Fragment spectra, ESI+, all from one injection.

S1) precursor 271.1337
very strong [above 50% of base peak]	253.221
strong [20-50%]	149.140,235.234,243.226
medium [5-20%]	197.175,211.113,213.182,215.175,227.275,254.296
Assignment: Composition C17H19O3+; not identified further. A better scan would help confirm this. Much of the strong signal is not assigned to this ion. It comes off at 10.9 min.

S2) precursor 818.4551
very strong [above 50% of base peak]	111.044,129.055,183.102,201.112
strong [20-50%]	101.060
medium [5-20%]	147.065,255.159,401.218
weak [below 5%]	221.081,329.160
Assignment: Tentatively O=C1CCCCC(=O)OCCCCOC(=O)CCCCC(=O)OCCCCOC(=O)CCCCC(=O)OCCCCOC(=O)CCCCC(=O)OCCCCO1 (C40H64O16, [M+NH4]+). Estimated probability 0.61. It comes off at 11.0 min.
Structure candidates for C40H64O16 [M+NH4]+, most likely first: 0.61 O=C1CCCCC(=O)OCCCCOC(=O)CCCCC(=O)OCCCCOC(=O)CCCCC(=O)OCCCCOC(=O)CCCCC(=O)OCCCCO1 | 0.39 none of these
Annotated peaks: 101.060 C5H9O2+ | 111.044 C6H7O2+ | 129.055 C6H9O3+ | 147.065 C6H11O4+ | 183.102 C10H15O3+ | 201.112 C10H17O4+ | 221.081 C12H13O4+ | 255.159 C14H23O4+ | 329.160 C16H25O7+ | 401.218 C20H33O8+

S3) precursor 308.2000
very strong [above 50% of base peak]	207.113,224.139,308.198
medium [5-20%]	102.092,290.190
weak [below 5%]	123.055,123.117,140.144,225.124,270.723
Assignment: Likely formula C16H25N3O3 ([M+H]+, ion C16H26N3O3+). Estimated probability 0.76. It comes off at 11.0 min.
Annotated peaks: 102.092 C5H12NO+ | 140.144 C9H18N+ | 207.113 C11H15N2O2+ | 224.139 C11H18N3O2+ | 308.198 C16H26N3O3+ precursor

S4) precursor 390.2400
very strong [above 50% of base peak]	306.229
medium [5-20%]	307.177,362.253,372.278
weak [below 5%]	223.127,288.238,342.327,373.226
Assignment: Best ion formula, uncertain: C21H32N3O4+. A better scan would help confirm this. Estimated probability 0.73. It comes off at 11.1 min.
Annotated peaks: 306.229 C18H30N2O2+• | 307.177 C17H25NO4+•

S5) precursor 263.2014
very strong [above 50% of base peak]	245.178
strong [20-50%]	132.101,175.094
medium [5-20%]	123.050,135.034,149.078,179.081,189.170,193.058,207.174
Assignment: Best ion formula, uncertain: C17H27O2+. A better scan would help confirm this. Much of the strong signal is not assigned to this ion. It comes off at 11.1 min.

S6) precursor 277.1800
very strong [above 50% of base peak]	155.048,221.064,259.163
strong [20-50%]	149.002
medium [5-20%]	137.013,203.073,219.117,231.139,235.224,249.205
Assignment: Composition C17H25O3+; not identified further. A better scan would help confirm this. Much of the strong signal is not assigned to this ion. It comes off at 11.2 min.

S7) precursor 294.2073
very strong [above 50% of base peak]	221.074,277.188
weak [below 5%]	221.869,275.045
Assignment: Best ion formula, uncertain: C17H28NO3+. Much of the strong signal is not assigned to this ion. It comes off at 11.4 min.

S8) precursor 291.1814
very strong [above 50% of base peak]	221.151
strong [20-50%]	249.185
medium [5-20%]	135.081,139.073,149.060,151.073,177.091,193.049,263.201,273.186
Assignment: Ranked ion formulas (unconfirmed): C15H23N4O2+ 0.20. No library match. It comes off at 11.4 min.

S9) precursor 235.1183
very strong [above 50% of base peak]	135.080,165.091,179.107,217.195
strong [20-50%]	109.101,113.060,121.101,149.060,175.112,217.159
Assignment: Formula: undetermined. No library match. It comes off at 11.4 min.

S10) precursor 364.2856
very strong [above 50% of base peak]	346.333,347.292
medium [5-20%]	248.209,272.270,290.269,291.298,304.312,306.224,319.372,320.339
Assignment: Best ion formula, uncertain: C22H38NO3+. Much of the strong signal is not assigned to this ion. It comes off at 11.5 min.

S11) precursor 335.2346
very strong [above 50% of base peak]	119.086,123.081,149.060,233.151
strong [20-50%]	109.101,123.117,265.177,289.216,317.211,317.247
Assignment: Low-mass fragments fit 123.117 C9H15+, 119.086 C9H11+, 109.101 C8H13+. Formula: undetermined. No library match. It comes off at 11.5 min.

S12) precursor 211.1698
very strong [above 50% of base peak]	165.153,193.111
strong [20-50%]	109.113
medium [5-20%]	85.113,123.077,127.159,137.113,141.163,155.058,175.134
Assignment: Composition C13H23O2+; not identified further. A better scan would help confirm this. Much of the strong signal is not assigned to this ion. It comes off at 11.6 min.

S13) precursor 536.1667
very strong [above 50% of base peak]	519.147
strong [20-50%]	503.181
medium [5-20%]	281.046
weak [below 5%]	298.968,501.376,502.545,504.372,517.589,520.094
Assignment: Likely siloxane background ion. A better scan would help confirm this. Estimated probability 0.93. It comes off at 11.7 min.

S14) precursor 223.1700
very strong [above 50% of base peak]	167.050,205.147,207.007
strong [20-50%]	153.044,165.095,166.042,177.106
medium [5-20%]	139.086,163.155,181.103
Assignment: Composition C14H23O2+; not identified further. A better scan would help confirm this. Much of the strong signal is not assigned to this ion. It comes off at 11.7 min.

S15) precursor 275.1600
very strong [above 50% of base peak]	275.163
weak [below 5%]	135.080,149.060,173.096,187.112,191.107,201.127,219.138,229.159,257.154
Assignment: Formula: undetermined. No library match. It comes off at 11.9 min.

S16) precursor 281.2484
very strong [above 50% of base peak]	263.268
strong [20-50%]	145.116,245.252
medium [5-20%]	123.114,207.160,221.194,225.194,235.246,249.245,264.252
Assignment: Best ion formula, uncertain: C18H33O2+. A better scan would help confirm this. Much of the strong signal is not assigned to this ion. It comes off at 11.9 min.

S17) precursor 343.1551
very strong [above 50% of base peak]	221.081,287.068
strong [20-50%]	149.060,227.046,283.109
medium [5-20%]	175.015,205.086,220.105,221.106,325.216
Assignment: Probably not a sample metabolite as such: calcium adduct ion, CaC14H27N2O5+. Estimated probability 0.51. It comes off at 12.0 min.

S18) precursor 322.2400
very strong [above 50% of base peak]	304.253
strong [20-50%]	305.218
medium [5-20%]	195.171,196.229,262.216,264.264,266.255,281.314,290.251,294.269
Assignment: Best ion formula, uncertain: C19H32NO3+. A better scan would help confirm this. It comes off at 12.0 min.

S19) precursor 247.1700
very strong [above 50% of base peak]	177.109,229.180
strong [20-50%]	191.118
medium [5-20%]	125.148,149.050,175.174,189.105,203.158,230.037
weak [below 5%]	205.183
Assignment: Composition C16H23O2+; not identified further. A better scan would help confirm this. Much of the strong signal is not assigned to this ion. It comes off at 12.1 min.

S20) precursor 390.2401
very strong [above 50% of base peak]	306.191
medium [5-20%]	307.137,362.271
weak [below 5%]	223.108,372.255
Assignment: Best ion formula, uncertain: C21H32N3O4+. A better scan would help confirm this. It comes off at 12.2 min.

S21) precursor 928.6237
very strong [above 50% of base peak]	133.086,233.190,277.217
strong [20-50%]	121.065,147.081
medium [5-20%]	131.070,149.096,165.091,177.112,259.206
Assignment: Tentatively CCCCCCCCc1ccc(OCCOCCOCCOCCOCCOCCOCCOCCOCCOCCOCCOCCOCCOCCOCCOCCO)cc1 or a related isomer (C46H86O17, [M+NH4]+). Estimated probability 0.50. It comes off at 12.2 min.
Structure candidates for C46H86O17 [M+NH4]+, most likely first: 0.27 CC(C)(C)CC(C)(C)c1ccc(OCCOCCOCCOCCOCCOCCOCCOCCOCCOCCOCCOCCOCCOCCOCCOCCO)cc1 | 0.13 CCCCCCCCc1ccc(OCCOCCOCCOCCOCCOCCOCCOCCOCCOCCOCCOCCOCCOCCOCCOCCO)cc1 | 0.60 none of these
Annotated peaks: 121.065 C8H9O+ | 131.070 C6H11O3+ | 133.086 C6H13O3+ | 147.081 C10H11O+ | 149.096 C10H13O+ | 165.091 C10H13O2+ | 177.112 C8H17O4+ | 233.190 C16H25O+ | 259.206 C18H27O+ | 277.217 C18H29O2+

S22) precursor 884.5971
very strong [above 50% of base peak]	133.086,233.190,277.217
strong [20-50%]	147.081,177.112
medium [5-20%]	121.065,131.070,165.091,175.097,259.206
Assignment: Likely formula C44H82O16 ([M+NH4]+, ion C44H86NO16+). Estimated probability 0.72. It comes off at 12.3 min.
Structure candidates for C44H82O16 [M+NH4]+, most likely first: 0.31 CC(C)(C)CC(C)(C)c1ccc(OCCOCCOCCOCCOCCOCCOCCOCCOCCOCCOCCOCCOCCOCCOCCO)cc1 | 0.12 CCCCCCCCc1ccc(OCCOCCOCCOCCOCCOCCOCCOCCOCCOCCOCCOCCOCCOCCOCCO)cc1 | 0.57 none of these
Annotated peaks: 121.065 C8H9O+ | 131.070 C6H11O3+ | 133.086 C6H13O3+ | 147.081 C10H11O+ | 165.091 C10H13O2+ | 175.097 C8H15O4+ | 177.112 C8H17O4+ | 233.190 C16H25O+ | 259.206 C18H27O+ | 277.217 C18H29O2+

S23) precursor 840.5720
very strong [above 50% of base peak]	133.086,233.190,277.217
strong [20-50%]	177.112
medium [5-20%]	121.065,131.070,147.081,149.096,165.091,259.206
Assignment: Tentatively Triton X-100.14, CC(C)(C)CC(C)(C)c1ccc(OCCOCCOCCOCCOCCOCCOCCOCCOCCOCCOCCOCCOCCOCCO)cc1 or a related isomer (C42H78O15, [M+NH4]+). Estimated probability 0.51. It comes off at 12.4 min.
Structure candidates for C42H78O15 [M+NH4]+, most likely first: 0.35 Triton X-100.14, CC(C)(C)CC(C)(C)c1ccc(OCCOCCOCCOCCOCCOCCOCCOCCOCCOCCOCCOCCOCCOCCO)cc1 | 0.15 CCCCCCCCc1ccc(OCCOCCOCCOCCOCCOCCOCCOCCOCCOCCOCCOCCOCCOCCO)cc1 | 0.50 none of these
Annotated peaks: 121.065 C8H9O+ | 131.070 C6H11O3+ | 133.086 C6H13O3+ | 147.081 C10H11O+ | 149.096 C10H13O+ | 165.091 C10H13O2+ | 177.112 C8H17O4+ | 233.190 C16H25O+ | 259.206 C18H27O+ | 277.217 C18H29O2+

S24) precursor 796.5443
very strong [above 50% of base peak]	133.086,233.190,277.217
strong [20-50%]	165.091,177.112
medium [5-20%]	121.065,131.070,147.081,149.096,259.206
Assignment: Tentatively Triton X-100.13, CC(C)(C)CC(C)(C)c1ccc(OCCOCCOCCOCCOCCOCCOCCOCCOCCOCCOCCOCCOCCO)cc1 or a related isomer (C40H74O14, [M+NH4]+). Estimated probability 0.51. It comes off at 12.6 min.
Structure candidates for C40H74O14 [M+NH4]+, most likely first: 0.36 Triton X-100.13, CC(C)(C)CC(C)(C)c1ccc(OCCOCCOCCOCCOCCOCCOCCOCCOCCOCCOCCOCCOCCO)cc1 | 0.13 CCCCCCCCc1ccc(OCCOCCOCCOCCOCCOCCOCCOCCOCCOCCOCCOCCOCCO)cc1 | 0.51 none of these
Annotated peaks: 121.065 C8H9O+ | 131.070 C6H11O3+ | 133.086 C6H13O3+ | 147.081 C10H11O+ | 149.096 C10H13O+ | 165.091 C10H13O2+ | 177.112 C8H17O4+ | 233.190 C16H25O+ | 259.206 C18H27O+ | 277.217 C18H29O2+

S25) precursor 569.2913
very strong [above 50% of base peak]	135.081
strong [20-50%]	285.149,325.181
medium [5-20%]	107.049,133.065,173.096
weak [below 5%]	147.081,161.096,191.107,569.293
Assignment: Tentatively CC(C)(c1ccc(O)cc1)c1ccc(OCC(O)COc2ccc(C(C)(C)c3ccc(OCC4CO4)cc3)cc2)cc1 or a related isomer (C36H40O6, [M+H]+). Class: Benzene and substituted derivatives. Estimated probability 0.51. It comes off at 12.7 min.
Structure candidates for C36H40O6 [M+H]+, most likely first: 0.30 CC1(C)c2ccc(cc2)OCC(O)COc2ccc(cc2)C(C)(C)c2ccc(cc2)OCC(O)COc2ccc1cc2 | 0.25 CC(C)(c1ccc(O)cc1)c1ccc(OCC(O)COc2ccc(C(C)(C)c3ccc(OCC4CO4)cc3)cc2)cc1 | 0.45 none of these
Annotated peaks: 107.049 C7H7O+ | 133.065 C9H9O+ | 135.081 C9H11O+ | 173.096 C12H13O+ | 285.149 C18H21O3+ | 325.181 C21H25O3+ | 569.293 C36H41O6+ precursor

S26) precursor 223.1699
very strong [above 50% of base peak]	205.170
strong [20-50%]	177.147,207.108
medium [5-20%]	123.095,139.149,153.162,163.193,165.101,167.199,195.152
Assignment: Best ion formula, uncertain: C14H23O2+. A better scan would help confirm this. Much of the strong signal is not assigned to this ion. It comes off at 12.8 min.

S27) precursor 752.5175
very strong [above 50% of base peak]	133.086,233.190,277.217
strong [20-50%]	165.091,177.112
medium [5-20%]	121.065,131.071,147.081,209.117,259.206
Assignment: Tentatively CC(C)(C)CC(C)(C)c1ccc(OCCOCCOCCOCCOCCOCCOCCOCCOCCOCCOCCOCCO)cc1 or a related isomer (C38H70O13, [M+NH4]+). Estimated probability 0.51. It comes off at 12.8 min.
Structure candidates for C38H70O13 [M+NH4]+, most likely first: 0.32 CC(C)(C)CC(C)(C)c1ccc(OCCOCCOCCOCCOCCOCCOCCOCCOCCOCCOCCOCCO)cc1 | 0.17 CCCCCCCCc1ccc(OCCOCCOCCOCCOCCOCCOCCOCCOCCOCCOCCOCCO)cc1 | 0.51 none of these
Annotated peaks: 121.065 C8H9O+ | 131.071 C6H11O3+ | 133.086 C6H13O3+ | 147.081 C10H11O+ | 165.091 C10H13O2+ | 177.112 C8H17O4+ | 209.117 C12H17O3+ | 233.190 C16H25O+ | 259.206 C18H27O+ | 277.217 C18H29O2+

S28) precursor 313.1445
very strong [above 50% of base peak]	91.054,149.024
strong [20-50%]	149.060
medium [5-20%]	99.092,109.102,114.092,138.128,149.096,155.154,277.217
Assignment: Tentatively Benzyl butyl phthalate, CCCCOC(=O)c1ccccc1C(=O)OCc1ccccc1 or a related isomer (C19H20O4, [M+H]+). Class: Benzene and substituted derivatives. Estimated probability 0.68. It comes off at 12.8 min.
Structure candidates for C19H20O4 [M+H]+, most likely first: 0.44 Benzyl butyl phthalate, CCCCOC(=O)c1ccccc1C(=O)OCc1ccccc1 | 0.56 none of these
Annotated peaks: 91.054 C7H7+ | 109.102 C8H13+ | 149.024 C8H5O3+ | 149.060 C9H9O2+ | 149.096 C10H13O+

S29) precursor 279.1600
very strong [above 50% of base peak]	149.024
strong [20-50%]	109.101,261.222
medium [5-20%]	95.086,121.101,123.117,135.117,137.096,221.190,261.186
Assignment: Likely formula C16H22O4 ([M+H]+, ion C16H23O4+). Class: Benzene and substituted derivatives. Estimated probability 0.96. It comes off at 13.0 min.
Structure candidates for C16H22O4 [M+H]+, most likely first: 0.20 Dibutyl phthalate, CCCCOC(=O)c1ccccc1C(=O)OCCCC | 0.11 Diisobutyl phthalate, CC(C)COC(=O)c1ccccc1C(=O)OCC(C)C | 0.06 MEHP, CCCCC(CC)COC(=O)c1ccccc1C(=O)O | 0.04 Octyl hydrogen phthalate, CCCCCCCCOC(=O)c1ccccc1C(=O)O | 0.59 none of these
Annotated peaks: 95.086 C7H11+ | 109.101 C8H13+ | 121.101 C9H13+ | 123.117 C9H15+ | 135.117 C10H15+ | 137.096 C9H13O+ | 149.024 C8H5O3+

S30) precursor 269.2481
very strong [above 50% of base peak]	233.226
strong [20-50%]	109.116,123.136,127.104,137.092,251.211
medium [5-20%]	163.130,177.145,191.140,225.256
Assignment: Likely formula C17H32O2 ([M+H]+, ion C17H33O2+). Much of the strong signal is not assigned to this ion. It comes off at 13.1 min.

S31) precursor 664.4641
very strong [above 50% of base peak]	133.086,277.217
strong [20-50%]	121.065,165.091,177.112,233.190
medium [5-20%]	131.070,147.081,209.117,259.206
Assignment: Tentatively Oxtoxynol-10, CC(C)(C)CC(C)(C)c1ccc(OCCOCCOCCOCCOCCOCCOCCOCCOCCOCCO)cc1 or a related isomer (C34H62O11, [M+NH4]+). Class: Benzene and substituted derivatives. Estimated probability 0.51. It comes off at 13.1 min.
Structure candidates for C34H62O11 [M+NH4]+, most likely first: 0.32 Oxtoxynol-10, CC(C)(C)CC(C)(C)c1ccc(OCCOCCOCCOCCOCCOCCOCCOCCOCCOCCO)cc1 | 0.09 CCCCCCCCc1ccc(OCCOCCOCCOCCOCCOCCOCCOCCOCCOCCO)cc1 | 0.03 CCCCCC(C)(C)c1ccc(OCCOCCOCCOCCOCCOCCOCCOCCOCCOCCO)cc1 | 0.56 none of these
Annotated peaks: 121.065 C8H9O+ | 131.070 C6H11O3+ | 133.086 C6H13O3+ | 147.081 C10H11O+ | 165.091 C10H13O2+ | 177.112 C8H17O4+ | 209.117 C12H17O3+ | 233.190 C16H25O+ | 259.206 C18H27O+ | 277.217 C18H29O2+

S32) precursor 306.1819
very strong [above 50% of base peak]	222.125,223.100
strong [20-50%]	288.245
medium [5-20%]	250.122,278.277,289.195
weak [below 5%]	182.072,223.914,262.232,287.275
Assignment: Best ion formula, uncertain: C16H24N3O3+. A better scan would help confirm this. Estimated probability 0.69. It comes off at 13.2 min.
Annotated peaks: 222.125 C11H16N3O2+ | 223.100 C15H13NO+•

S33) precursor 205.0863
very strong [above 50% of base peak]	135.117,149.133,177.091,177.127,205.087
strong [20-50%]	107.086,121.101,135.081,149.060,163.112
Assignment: Composition C12H13O3+; not identified further. Estimated probability 0.94. It comes off at 13.2 min.
Annotated peaks: 107.086 C8H11+ | 121.101 C9H13+ | 135.081 C9H11O+ | 149.060 C9H9O2+ | 177.091 C11H13O2+ | 205.087 C12H13O3+ precursor

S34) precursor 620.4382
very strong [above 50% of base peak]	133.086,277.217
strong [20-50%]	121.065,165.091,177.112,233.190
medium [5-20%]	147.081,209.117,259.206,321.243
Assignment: Tentatively CCCCCCCCc1ccc(OCCOCCOCCOCCOCCOCCOCCOCCOCCO)cc1 or a related isomer (C32H58O10, [M+NH4]+). Class: Benzene and substituted derivatives. Estimated probability 0.52. It comes off at 13.3 min.
Structure candidates for C32H58O10 [M+NH4]+, most likely first: 0.30 Igepal CA, CC(C)(C)CC(C)(C)c1ccc(OCCOCCOCCOCCOCCOCCOCCOCCOCCO)cc1 | 0.14 CCCCCCCCc1ccc(OCCOCCOCCOCCOCCOCCOCCOCCOCCO)cc1 | 0.56 none of these
Annotated peaks: 121.065 C8H9O+ | 133.086 C6H13O3+ | 147.081 C10H11O+ | 165.091 C10H13O2+ | 177.112 C8H17O4+ | 209.117 C12H17O3+ | 233.190 C16H25O+ | 259.206 C18H27O+ | 277.217 C18H29O2+ | 321.243 C20H33O3+

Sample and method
Species: Homo sapiens
Mass spectrometer: LTQ Orbitrap Velos
Material: primary lung fibroblasts
Method: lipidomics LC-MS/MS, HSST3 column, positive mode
Time: 24 h
Treatment: icMERS-CoV infection
Study: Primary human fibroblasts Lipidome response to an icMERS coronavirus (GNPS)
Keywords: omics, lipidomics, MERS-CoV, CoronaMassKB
